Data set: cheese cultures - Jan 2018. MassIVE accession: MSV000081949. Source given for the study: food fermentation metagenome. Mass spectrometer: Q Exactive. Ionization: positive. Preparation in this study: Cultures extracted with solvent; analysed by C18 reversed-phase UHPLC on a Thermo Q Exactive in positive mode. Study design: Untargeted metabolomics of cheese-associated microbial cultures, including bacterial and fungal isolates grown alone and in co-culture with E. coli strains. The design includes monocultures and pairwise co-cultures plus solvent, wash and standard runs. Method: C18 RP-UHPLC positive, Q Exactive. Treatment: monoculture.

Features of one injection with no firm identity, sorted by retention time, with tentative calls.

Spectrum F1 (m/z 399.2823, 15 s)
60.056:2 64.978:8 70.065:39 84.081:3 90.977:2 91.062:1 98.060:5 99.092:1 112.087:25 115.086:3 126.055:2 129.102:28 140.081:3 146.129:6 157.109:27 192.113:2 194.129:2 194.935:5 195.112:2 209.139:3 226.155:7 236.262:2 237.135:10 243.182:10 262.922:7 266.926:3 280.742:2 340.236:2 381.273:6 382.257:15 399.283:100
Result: Tentatively NCCCCC(NC(=O)C1CCCN1C(=O)C(N)CCCN=C(N)N)C(N)=O or a related isomer (C17H34N8O3, [M+H]+). Likely class: Polypeptides. Confidence 0.51.
Ranked candidates for C17H34N8O3 [M+H]+: NCCCCC(NC(=O)C1CCCN1C(=O)C(N)CCCN=C(N)N)C(N)=O 0.30 | not listed 0.70
Peaks: 70.065: C4H8N+ | 84.081: C5H10N+ | 98.060: C5H8NO+ | 112.087: C5H10N3+ | 115.086: C5H11N2O+ | 126.055: C6H8NO2+ | 129.102: C6H13N2O+ | 140.081: C6H10N3O+ | 146.129: C6H16N3O+ | 157.109: C6H13N4O+ | 192.113: C10H14N3O+ | 194.129: C10H16N3O+ | 195.112: C10H15N2O2+ | 209.139: C10H17N4O+ | 226.155: C11H20N3O2+ | 237.135: C11H17N4O2+ | 243.182: C11H23N4O2+ | 381.273: C17H33N8O2+ loss of H2O | 382.257: C17H32N7O3+ loss of NH3 | 399.283: precursor

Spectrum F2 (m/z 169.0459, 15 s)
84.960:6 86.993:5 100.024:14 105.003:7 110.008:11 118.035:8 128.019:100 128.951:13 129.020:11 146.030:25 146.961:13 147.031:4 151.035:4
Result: Probably not a sample metabolite as such: magnesium adduct ion, MgC5H9N2O3+. Confidence 0.93.

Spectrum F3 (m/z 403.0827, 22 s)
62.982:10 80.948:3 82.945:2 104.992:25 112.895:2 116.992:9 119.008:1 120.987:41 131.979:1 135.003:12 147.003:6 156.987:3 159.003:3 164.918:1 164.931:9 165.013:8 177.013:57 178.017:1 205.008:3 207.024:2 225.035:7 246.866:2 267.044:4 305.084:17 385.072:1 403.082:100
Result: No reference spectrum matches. Ranked ion formulas (unconfirmed): C14H20N4O6PS+ (80% of fragment height).

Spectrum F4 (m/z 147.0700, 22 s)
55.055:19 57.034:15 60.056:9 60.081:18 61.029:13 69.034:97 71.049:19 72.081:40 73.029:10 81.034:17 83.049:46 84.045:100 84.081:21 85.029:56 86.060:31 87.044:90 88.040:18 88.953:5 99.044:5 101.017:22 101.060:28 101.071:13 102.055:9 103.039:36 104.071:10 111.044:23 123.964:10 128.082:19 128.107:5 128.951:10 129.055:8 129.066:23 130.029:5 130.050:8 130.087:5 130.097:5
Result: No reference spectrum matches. No confident formula. Small ions: 86.060 C4H8NO+, 84.081 C5H10N+, 81.034 C5H5O+, 72.081 C4H10N+, 71.049 C4H7O+, 60.081 C3H10N+, 55.055 C4H7+.

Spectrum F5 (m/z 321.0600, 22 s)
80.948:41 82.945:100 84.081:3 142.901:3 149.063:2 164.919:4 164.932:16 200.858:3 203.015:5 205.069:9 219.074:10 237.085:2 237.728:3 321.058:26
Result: Reads as inorganic or metal-containing ion. Confidence 0.80.

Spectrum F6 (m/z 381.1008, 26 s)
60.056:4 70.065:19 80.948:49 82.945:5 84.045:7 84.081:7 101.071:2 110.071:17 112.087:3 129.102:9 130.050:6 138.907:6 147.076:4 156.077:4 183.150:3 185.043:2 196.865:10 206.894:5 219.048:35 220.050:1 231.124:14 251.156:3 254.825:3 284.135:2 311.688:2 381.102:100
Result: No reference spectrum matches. No confident formula. Neutral losses: C6H10O5 to 219.048. Small ions: 156.077 C6H10N3O2+, 147.076 C5H11N2O3+, 130.050 C5H8NO3+, 129.102 C6H13N2O+, 110.071 C5H8N3+, 84.081 C5H10N+, 84.045 C4H6NO+, 70.065 C4H8N+.

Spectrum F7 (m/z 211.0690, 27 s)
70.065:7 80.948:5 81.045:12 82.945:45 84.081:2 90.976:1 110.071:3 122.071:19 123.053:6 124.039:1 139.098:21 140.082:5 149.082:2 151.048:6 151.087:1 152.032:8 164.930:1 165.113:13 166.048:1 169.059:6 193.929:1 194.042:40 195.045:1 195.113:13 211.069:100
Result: Ion formula C7H12N2NaO4+; adduct and structure open. A better scan would help confirm this.

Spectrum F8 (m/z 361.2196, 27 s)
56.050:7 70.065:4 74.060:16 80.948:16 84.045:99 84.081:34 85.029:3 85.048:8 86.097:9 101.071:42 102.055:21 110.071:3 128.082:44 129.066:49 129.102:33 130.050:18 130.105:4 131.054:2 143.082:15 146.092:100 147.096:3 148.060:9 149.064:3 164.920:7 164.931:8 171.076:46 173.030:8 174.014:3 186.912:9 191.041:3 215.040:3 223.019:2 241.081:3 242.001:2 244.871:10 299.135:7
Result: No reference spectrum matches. Ranked ion formulas (unconfirmed): C14H29N6O5+ (84% of fragment height). The first would be C14H28N6O5 as [M+H]+. Under C14H29N6O5+: peaks explained: 173.030 C4H5N4O4+, 171.076 C7H11N2O3+, 148.060 C5H10NO4+, 146.092 C5H12N3O2+, 143.082 C6H11N2O2+, 130.050 C5H8NO3+, 129.102 C6H13N2O+, 129.066 C5H9N2O2+, 128.082 C5H10N3O+, 102.055 C4H8NO2+, 101.071 C4H9N2O+, 86.097 C5H12N+, 84.081 C5H10N+, 84.045 C4H6NO+, 74.060 C3H8NO+, 56.050 C3H6N+.

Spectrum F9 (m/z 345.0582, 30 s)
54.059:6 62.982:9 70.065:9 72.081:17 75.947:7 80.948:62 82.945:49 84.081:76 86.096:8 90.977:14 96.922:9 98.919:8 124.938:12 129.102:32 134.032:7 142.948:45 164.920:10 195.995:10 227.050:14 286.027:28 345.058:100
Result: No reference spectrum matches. No confident formula. Small ions: 129.102 C6H13N2O+, 86.096 C5H12N+, 84.081 C5H10N+, 72.081 C4H10N+, 70.065 C4H8N+.

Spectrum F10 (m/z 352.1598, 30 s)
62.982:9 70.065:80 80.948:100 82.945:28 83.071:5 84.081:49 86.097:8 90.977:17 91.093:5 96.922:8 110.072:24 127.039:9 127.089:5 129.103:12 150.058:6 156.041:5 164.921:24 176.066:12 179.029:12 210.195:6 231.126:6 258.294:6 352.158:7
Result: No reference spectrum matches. No confident formula. Small ions: 129.103 C6H13N2O+, 127.039 C6H7O3+, 86.097 C5H12N+, 84.081 C5H10N+, 70.065 C4H8N+.

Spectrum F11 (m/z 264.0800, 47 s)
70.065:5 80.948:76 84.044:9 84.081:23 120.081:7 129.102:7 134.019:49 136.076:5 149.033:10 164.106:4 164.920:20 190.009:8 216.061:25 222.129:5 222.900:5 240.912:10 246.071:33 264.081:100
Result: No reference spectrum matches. No confident formula. Neutral losses: H2O to 246.071. Small ions: 136.076 C8H10NO+, 120.081 C8H10N+, 84.081 C5H10N+, 84.044 C4H6NO+, 70.065 C4H8N+.

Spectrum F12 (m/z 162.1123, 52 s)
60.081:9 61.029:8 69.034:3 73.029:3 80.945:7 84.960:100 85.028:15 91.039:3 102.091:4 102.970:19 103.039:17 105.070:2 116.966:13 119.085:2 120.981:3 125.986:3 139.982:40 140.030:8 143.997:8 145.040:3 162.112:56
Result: Ion formula C7H16NO3+; adduct and structure open. Some main peaks are unassigned, so the spectrum may be mixed.

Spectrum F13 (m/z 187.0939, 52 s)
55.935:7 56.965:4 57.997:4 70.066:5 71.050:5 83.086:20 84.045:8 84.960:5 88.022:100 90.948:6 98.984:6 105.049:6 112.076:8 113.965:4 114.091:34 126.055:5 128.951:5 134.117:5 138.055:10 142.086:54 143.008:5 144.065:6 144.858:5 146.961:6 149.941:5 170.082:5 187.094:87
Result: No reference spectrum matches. No confident formula. Small ions: 144.065 C6H10NO3+, 142.086 C7H12NO2+, 126.055 C6H8NO2+, 114.091 C6H12NO+, 112.076 C6H10NO+, 70.066 C4H8N+.

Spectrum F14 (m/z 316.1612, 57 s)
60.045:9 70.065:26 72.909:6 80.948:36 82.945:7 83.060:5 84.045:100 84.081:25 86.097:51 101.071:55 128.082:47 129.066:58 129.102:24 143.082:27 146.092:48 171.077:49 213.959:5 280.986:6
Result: Tentatively N2-Acetyl-glutaminyl-glutamamide, CC(=O)NC(CCC(N)=O)C(=O)NC(CCC(N)=O)C(N)=O or a related isomer (C12H21N5O5, [M+H]+). Confidence 0.52.
Ranked candidates for C12H21N5O5 [M+H]+: N2-Acetyl-glutaminyl-glutamamide, CC(=O)NC(CCC(N)=O)C(=O)NC(CCC(N)=O)C(N)=O 0.43 | not listed 0.57
Peaks: 60.045: C2H6NO+ | 70.065: C4H8N+ | 83.060: C4H7N2+ | 84.045: C4H6NO+ | 84.081: C5H10N+ | 86.097: C5H12N+ | 101.071: C4H9N2O+ | 128.082: C5H10N3O+ | 129.066: C5H9N2O2+ | 129.102: C6H13N2O+ | 143.082: C6H11N2O2+ | 146.092: C5H12N3O2+ | 171.077: C7H11N2O3+

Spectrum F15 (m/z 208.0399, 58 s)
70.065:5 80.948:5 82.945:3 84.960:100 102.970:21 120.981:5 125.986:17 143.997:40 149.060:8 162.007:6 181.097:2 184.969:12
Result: Probably not a sample metabolite as such: calcium adduct ion, CaC7H10N3O2+. Confidence 0.80.
